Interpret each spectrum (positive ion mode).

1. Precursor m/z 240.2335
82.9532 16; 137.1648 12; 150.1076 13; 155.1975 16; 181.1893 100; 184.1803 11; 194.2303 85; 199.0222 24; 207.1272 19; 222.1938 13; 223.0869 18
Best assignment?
Best ion formula, uncertain: C15H30NO+. This scan alone may not settle the call. Some main peaks are unassigned, so the spectrum may be mixed. RT 323 s.

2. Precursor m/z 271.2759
240.2334 100 C15H30NO+ (CH5N lost); 254.2491 15 C16H32NO+ (NH3 lost); 271.2757 41 C16H35N2O+ precursor
Best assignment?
[M+H]+ of C16H34N2O; a weak lead is N-[3-(methylamino)propyl]dodecanamide, CCCCCCCCCCCC(=O)NCCCNC or something close to it. RT 344 s.
Candidates for C16H34N2O [M+H]+, with the chance of each: N-[3-(methylamino)propyl]dodecanamide, CCCCCCCCCCCC(=O)NCCCNC 67%; not listed 33%

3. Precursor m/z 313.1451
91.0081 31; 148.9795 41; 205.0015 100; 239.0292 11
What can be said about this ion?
The ion is C19H21O4+. This scan alone may not settle the call. Some main peaks are unassigned, so the spectrum may be mixed. RT 345 s.

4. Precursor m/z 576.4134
121.0653 24 C8H9O+; 131.0707 5 C6H11O3+; 133.0866 100 C6H13O3+; 147.0811 13 C10H11O+; 149.0969 5 C10H13O+; 165.0919 35 C10H13O2+; 177.1131 26 C8H17O4+; 191.1079 6 C12H15O2+; 209.1184 13 C12H17O3+; 233.1912 47 C16H25O+; 259.2074 6 C18H27O+; 277.2177 82 C18H29O2+; 321.2444 8; 447.2613 9 C22H39O9+
Identity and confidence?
[M+NH4]+ of C30H54O9; best candidate, uncertain: Anapoe-X-114, CC(C)(C)CC(C)(C)c1ccc(OCCOCCOCCOCCOCCOCCOCCOCCO)cc1. Likely class: Benzene and substituted derivatives. RT 360 s.
Candidates for C30H54O9 [M+NH4]+, with the chance of each: Anapoe-X-114, CC(C)(C)CC(C)(C)c1ccc(OCCOCCOCCOCCOCCOCCOCCOCCO)cc1 61%; not listed 39%

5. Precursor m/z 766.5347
121.0654 13 C8H9O+; 131.0706 8 C6H11O3+; 133.0866 100 C6H13O3+; 147.0809 13 C10H11O+; 149.0965 6 C10H13O+; 163.1129 5 C11H15O+; 165.0916 12 C10H13O2+; 175.0972 5 C8H15O4+; 177.1130 21 C8H17O4+; 193.1230 5 C12H17O2+; 209.1181 6 C12H17O3+; 247.2068 55 C17H27O+; 273.2220 8 C19H29O+; 291.2333 62 C19H31O2+
Which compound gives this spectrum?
[M+NH4]+ of C39H72O13; a weak lead is CCCCCCCCCc1ccc(OCCOCCOCCOCCOCCOCCOCCOCCOCCOCCOCCOCCO)cc1 or something close to it. Likely class: Phenol ethers. RT 386 s.
Candidates for C39H72O13 [M+NH4]+, with the chance of each: CCCCCCCCCc1ccc(OCCOCCOCCOCCOCCOCCOCCOCCOCCOCCOCCOCCO)cc1 36%; CCC(C)CCC(CC)c1ccc(OCCOCCOCCOCCOCCOCCOCCOCCOCCOCCOCCOCCO)cc1 4%; CCCCCCC(C)(C)c1ccc(OCCOCCOCCOCCOCCOCCOCCOCCOCCOCCOCCOCCO)cc1 3%; not listed 57%

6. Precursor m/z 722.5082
117.0918 4 C6H13O2+; 121.0653 16 C8H9O+; 131.0709 7 C6H11O3+; 133.0866 100 C6H13O3+; 147.0812 13 C10H11O+; 149.0967 7 C10H13O+; 163.1124 5 C11H15O+; 165.0919 18 C10H13O2+; 177.1132 24 C8H17O4+; 191.1077 5 C12H15O2+; 209.1183 6 C12H17O3+; 247.2068 58 C17H27O+; 273.2225 7 C19H29O+; 291.2333 70 C19H31O2+
What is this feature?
[M+NH4]+ of C37H68O12; a weak lead is CCCCCCCCCc1ccc(OCCOCCOCCOCCOCCOCCOCCOCCOCCOCCOCCO)cc1 or something close to it. RT 389 s.
Candidates for C37H68O12 [M+NH4]+, with the chance of each: CCCCCCCCCc1ccc(OCCOCCOCCOCCOCCOCCOCCOCCOCCOCCOCCO)cc1 39%; CCCCCCC(C)(C)c1ccc(OCCOCCOCCOCCOCCOCCOCCOCCOCCOCCOCCO)cc1 5%; CCC(C)CCC(CC)c1ccc(OCCOCCOCCOCCOCCOCCOCCOCCOCCOCCOCCO)cc1 5%; CCCCCC(C)(CC)c1ccc(OCCOCCOCCOCCOCCOCCOCCOCCOCCOCCOCCO)cc1 4%; not listed 47%

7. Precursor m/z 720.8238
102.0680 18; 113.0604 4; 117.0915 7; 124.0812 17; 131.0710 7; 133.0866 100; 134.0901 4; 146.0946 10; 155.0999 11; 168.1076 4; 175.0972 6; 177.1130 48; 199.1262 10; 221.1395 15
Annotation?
Low-mass fragments fit 133.0866 C6H13O3+, 131.0710 C6H11O3+, 117.0915 C6H13O2+. Possible markers: 133.0866 (polyethylene glycol unit). Formula: undetermined. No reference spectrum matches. RT 391 s.

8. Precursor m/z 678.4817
121.0654 21 C8H9O+; 131.0710 7 C6H11O3+; 133.0866 100 C6H13O3+; 147.0811 10 C10H11O+; 149.0971 8 C10H13O+; 163.1127 5 C11H15O+; 165.0920 19 C10H13O2+; 177.1130 21 C8H17O4+; 191.1079 4 C12H15O2+; 193.1232 4 C12H17O2+; 209.1180 9 C12H17O3+; 247.2069 55 C17H27O+; 273.2228 7 C19H29O+; 291.2332 77 C19H31O2+
What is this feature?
[M+NH4]+ of C35H64O11; a weak lead is CCCCCCCCCc1ccc(OCCOCCOCCOCCOCCOCCOCCOCCOCCOCCO)cc1 or something close to it. Likely class: Phenol ethers. RT 391 s.
Candidates for C35H64O11 [M+NH4]+, with the chance of each: CCCCCCCCCc1ccc(OCCOCCOCCOCCOCCOCCOCCOCCOCCOCCO)cc1 34%; CC(C)CC(C)CC(C)c1ccc(OCCOCCOCCOCCOCCOCCOCCOCCOCCOCCO)cc1 6%; CCC(C)CCC(CC)c1ccc(OCCOCCOCCOCCOCCOCCOCCOCCOCCOCCO)cc1 6%; CCCCCCC(C)(C)c1ccc(OCCOCCOCCOCCOCCOCCOCCOCCOCCOCCO)cc1 4%; CC(C)CCCCCCc1ccc(OCCOCCOCCOCCOCCOCCOCCOCCOCCOCCO)cc1 3%; not listed 47%

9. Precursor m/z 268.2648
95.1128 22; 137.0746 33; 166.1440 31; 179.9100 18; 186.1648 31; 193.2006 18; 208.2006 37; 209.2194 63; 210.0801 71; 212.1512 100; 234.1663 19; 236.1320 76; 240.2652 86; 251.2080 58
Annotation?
Best ion formula, uncertain: C17H34NO+. This scan alone may not settle the call. Some main peaks are unassigned, so the spectrum may be mixed. RT 395 s.

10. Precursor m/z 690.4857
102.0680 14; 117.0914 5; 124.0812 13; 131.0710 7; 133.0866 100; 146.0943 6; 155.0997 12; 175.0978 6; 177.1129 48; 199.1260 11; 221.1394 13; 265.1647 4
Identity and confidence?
Low-mass fragments fit 133.0866 C6H13O3+, 131.0710 C6H11O3+. Possible markers: 133.0866 (polyethylene glycol unit). Formula: undetermined. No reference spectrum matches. RT 396 s.

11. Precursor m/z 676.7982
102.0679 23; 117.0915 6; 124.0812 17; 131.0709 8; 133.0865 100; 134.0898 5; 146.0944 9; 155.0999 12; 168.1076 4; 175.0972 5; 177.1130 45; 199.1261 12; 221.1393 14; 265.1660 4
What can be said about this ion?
Low-mass fragments fit 133.0865 C6H13O3+, 131.0709 C6H11O3+, 117.0915 C6H13O2+. Possible markers: 133.0865 (polyethylene glycol unit). Formula: undetermined. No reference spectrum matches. RT 397 s.

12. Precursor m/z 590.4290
121.0654 26 C8H9O+; 131.0710 5 C6H11O3+; 133.0866 100; 147.0813 12 C10H11O+; 149.0968 6 C10H13O+; 163.1127 4; 165.0919 30 C10H13O2+; 177.1131 23; 209.1186 12 C12H17O3+; 247.2069 53 C17H27O+; 273.2224 6 C19H29O+; 291.2334 72 C19H31O2+; 335.2591 4; 447.2595 3
What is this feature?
[M+NH4]+ of C31H56O9; a weak lead is CCCCCCCCCc1ccc(OCCOCCOCCOCCOCCOCCOCCOCCO)cc1 or something close to it. RT 405 s.
Candidates for C31H56O9 [M+NH4]+, with the chance of each: CCCCCCCCCc1ccc(OCCOCCOCCOCCOCCOCCOCCOCCO)cc1 32%; CCCCCCC(C)(C)c1ccc(OCCOCCOCCOCCOCCOCCOCCOCCO)cc1 6%; CCC(C)CCC(CC)c1ccc(OCCOCCOCCOCCOCCOCCOCCOCCO)cc1 4%; CCCCC(CCCC)c1ccc(OCCOCCOCCOCCOCCOCCOCCOCCO)cc1 4%; CCCCCC(C)(CC)c1ccc(OCCOCCOCCOCCOCCOCCOCCOCCO)cc1 3%; not listed 51%

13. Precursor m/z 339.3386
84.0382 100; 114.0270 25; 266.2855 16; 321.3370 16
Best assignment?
The ion is C21H43N2O+. This scan alone may not settle the call. Some main peaks are unassigned, so the spectrum may be mixed. RT 408 s.

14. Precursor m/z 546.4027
121.0654 33 C8H9O+; 133.0866 100; 147.0813 12 C10H11O+; 149.0968 5 C10H13O+; 163.1125 4; 165.0919 40 C10H13O2+; 177.1132 23; 209.1183 18 C12H17O3+; 221.1391 3; 247.2070 51 C17H27O+; 273.2227 4; 291.2334 72 C19H31O2+; 335.2594 4; 403.2344 11 C20H35O8+
What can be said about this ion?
[M+NH4]+ of C29H52O8; a weak lead is CCCCCCCCCc1ccc(OCCOCCOCCOCCOCCOCCOCCO)cc1 or something close to it. RT 410 s.
Candidates for C29H52O8 [M+NH4]+, with the chance of each: CCCCCCCCCc1ccc(OCCOCCOCCOCCOCCOCCOCCO)cc1 21%; CCCCCCC(C)(C)c1ccc(OCCOCCOCCOCCOCCOCCOCCO)cc1 17%; not listed 62%

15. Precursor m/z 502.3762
121.0654 57 C8H9O+; 133.0866 100; 147.0811 13 C10H11O+; 149.0969 6 C10H13O+; 165.0919 66 C10H13O2+; 177.1132 23; 191.1075 5 C12H15O2+; 209.1184 25 C12H17O3+; 247.2069 50 C17H27O+; 271.1561 8 C14H23O5+; 291.2335 73; 315.1816 7 C16H27O6+; 359.2080 31 C18H31O7+; 361.2758 15
Best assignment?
[M+NH4]+ of C27H48O7; a weak lead is CCCCCCCCCc1ccc(OCCOCCOCCOCCOCCOCCO)cc1 or something close to it. Likely class: Benzene and substituted derivatives. RT 415 s.
Candidates for C27H48O7 [M+NH4]+, with the chance of each: CCCCCCCCCc1ccc(OCCOCCOCCOCCOCCOCCO)cc1 37%; CCCCCCC(C)(C)c1ccc(OCCOCCOCCOCCOCCOCCO)cc1 29%; CCC(C)CCC(CC)c1ccc(OCCOCCOCCOCCOCCOCCO)cc1 4%; not listed 30%

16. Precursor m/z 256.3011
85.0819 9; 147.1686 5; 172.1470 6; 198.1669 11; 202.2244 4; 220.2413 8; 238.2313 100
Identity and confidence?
Best ion formula, uncertain: C17H38N+. Some main peaks are unassigned, so the spectrum may be mixed. RT 419 s.

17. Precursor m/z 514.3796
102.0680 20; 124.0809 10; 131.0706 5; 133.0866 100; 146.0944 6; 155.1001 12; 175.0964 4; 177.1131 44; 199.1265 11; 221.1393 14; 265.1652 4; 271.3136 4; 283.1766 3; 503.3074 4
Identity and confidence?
Low-mass fragments fit 133.0866 C6H13O3+, 131.0706 C6H11O3+. Possible markers: 133.0866 (polyethylene glycol unit). Formula: undetermined. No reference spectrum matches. RT 421 s.

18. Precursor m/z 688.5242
97.1014 6 C7H13+; 99.1169 5 C7H15+; 111.1169 4 C8H15+; 113.1325 4 C8H17+; 117.0918 16 C6H13O2+; 131.0704 5 C6H11O3+; 133.0866 100 C6H13O3+; 135.1018 4 C6H15O3+; 169.1948 4; 175.0959 4; 177.1132 32 C8H17O4+; 221.1385 4
What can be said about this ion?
[M+NH4]+ of C34H70O12; a weak lead is CCCCCCCCCCCCOCCOCCOCCOCCOCCOCCOCCOCCOCCOCCOCCO or something close to it. Likely class: Organooxygen compounds. RT 426 s.
Candidates for C34H70O12 [M+NH4]+, with the chance of each: CCCCCCCCCCCCOCCOCCOCCOCCOCCOCCOCCOCCOCCOCCOCCO 68%; not listed 32%

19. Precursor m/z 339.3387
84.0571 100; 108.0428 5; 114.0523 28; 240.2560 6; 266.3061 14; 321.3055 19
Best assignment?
Best ion formula, uncertain: C21H43N2O+. This scan alone may not settle the call. RT 428 s.

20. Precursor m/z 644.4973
97.1016 4; 99.1173 4 C7H15+; 111.1173 4 C8H15+; 117.0916 13 C6H13O2+; 131.0710 4; 133.0867 100 C6H13O3+; 169.1964 4; 177.1131 28 C8H17O4+; 257.2490 5 C16H33O2+
Best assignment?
[M+NH4]+ of C32H66O11; a weak lead is CCCCCCCCCCCCOCCOCCOCCOCCOCCOCCOCCOCCOCCOCCO or something close to it. Likely class: Organooxygen compounds. RT 431 s.
Candidates for C32H66O11 [M+NH4]+, with the chance of each: CCCCCCCCCCCCOCCOCCOCCOCCOCCOCCOCCOCCOCCOCCO 70%; not listed 30%

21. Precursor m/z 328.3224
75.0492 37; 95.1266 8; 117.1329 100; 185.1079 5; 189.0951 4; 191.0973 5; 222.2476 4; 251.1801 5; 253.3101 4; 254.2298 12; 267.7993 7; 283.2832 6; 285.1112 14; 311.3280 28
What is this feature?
The ion is C20H42NO2+. Some main peaks are unassigned, so the spectrum may be mixed. RT 432 s.

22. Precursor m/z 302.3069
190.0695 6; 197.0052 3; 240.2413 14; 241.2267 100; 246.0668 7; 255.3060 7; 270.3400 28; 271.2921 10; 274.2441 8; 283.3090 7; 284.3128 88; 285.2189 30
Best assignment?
The ion is C18H40NO2+. Some main peaks are unassigned, so the spectrum may be mixed. RT 434 s.

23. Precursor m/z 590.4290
121.0653 19 C8H9O+; 131.0716 5 C6H11O3+; 133.0866 100; 147.0810 14 C10H11O+; 149.0976 6 C10H13O+; 165.0919 32 C10H13O2+; 177.1130 31; 191.1092 5; 209.1187 14 C12H17O3+; 247.2070 44 C17H27O+; 273.2249 7; 291.2332 65 C19H31O2+; 335.2632 6; 447.2639 5
Identity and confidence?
[M+NH4]+ of C31H56O9; a weak lead is CCCCCCCCCc1ccc(OCCOCCOCCOCCOCCOCCOCCOCCO)cc1 or something close to it. RT 439 s.
Candidates for C31H56O9 [M+NH4]+, with the chance of each: CCCCCCCCCc1ccc(OCCOCCOCCOCCOCCOCCOCCOCCO)cc1 30%; CCC(C)CCC(CC)c1ccc(OCCOCCOCCOCCOCCOCCOCCOCCO)cc1 4%; CCCCCCC(C)(C)c1ccc(OCCOCCOCCOCCOCCOCCOCCOCCO)cc1 4%; CCCCC(CCCC)c1ccc(OCCOCCOCCOCCOCCOCCOCCOCCO)cc1 3%; not listed 59%

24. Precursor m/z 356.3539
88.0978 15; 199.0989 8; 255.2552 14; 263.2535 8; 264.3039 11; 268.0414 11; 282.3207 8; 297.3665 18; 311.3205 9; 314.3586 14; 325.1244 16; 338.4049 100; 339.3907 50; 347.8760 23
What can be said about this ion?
Best ion formula, uncertain: C22H46NO2+. Some main peaks are unassigned, so the spectrum may be mixed. RT 440 s.

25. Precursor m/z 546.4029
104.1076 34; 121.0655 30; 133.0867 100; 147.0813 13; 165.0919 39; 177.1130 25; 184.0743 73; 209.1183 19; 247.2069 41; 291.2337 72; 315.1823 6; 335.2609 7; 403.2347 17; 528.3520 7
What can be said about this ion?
Low-mass fragments fit 165.0919 C10H13O2+, 133.0867 C6H13O3+, 121.0655 C8H9O+, 104.1076 C5H14NO+. Possible markers: 133.0867 (polyethylene glycol unit), 104.1076 (choline). Formula: undetermined. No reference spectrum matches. RT 447 s.

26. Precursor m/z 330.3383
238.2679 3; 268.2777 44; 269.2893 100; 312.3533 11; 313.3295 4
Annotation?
The ion is C20H44NO2+. Some main peaks are unassigned, so the spectrum may be mixed. RT 451 s.

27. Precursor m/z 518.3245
104.1075 56 C5H14NO+; 146.9825 8 C2H5NaO4P+; 313.2747 4 C19H37O3+; 459.2503 100 C21H41NaO7P+ (C3H9N lost); 518.3239 11 C24H50NNaO7P+ precursor
Best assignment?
Probably LPC 16:0, C24H50NO7P, as [M+Na]+. RT 459 s.

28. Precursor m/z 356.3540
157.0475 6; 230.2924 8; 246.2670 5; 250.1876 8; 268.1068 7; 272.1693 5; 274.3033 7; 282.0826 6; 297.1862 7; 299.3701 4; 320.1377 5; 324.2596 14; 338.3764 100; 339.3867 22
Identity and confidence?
Best ion formula, uncertain: C22H46NO2+. Some main peaks are unassigned, so the spectrum may be mixed. RT 460 s.

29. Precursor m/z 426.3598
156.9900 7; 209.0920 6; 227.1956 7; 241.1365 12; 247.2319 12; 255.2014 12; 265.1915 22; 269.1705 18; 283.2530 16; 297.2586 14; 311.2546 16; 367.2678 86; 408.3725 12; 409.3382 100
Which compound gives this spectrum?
Best ion formula, uncertain: C25H48NO4+. Some main peaks are unassigned, so the spectrum may be mixed. RT 461 s.

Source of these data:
Sample origin: Homo sapiens
Acquired on: LTQ Orbitrap Velos
Run details: strain: HEK293T; time: 48 h; material: cells; treatment: viral protein NSP5 plasmid
Data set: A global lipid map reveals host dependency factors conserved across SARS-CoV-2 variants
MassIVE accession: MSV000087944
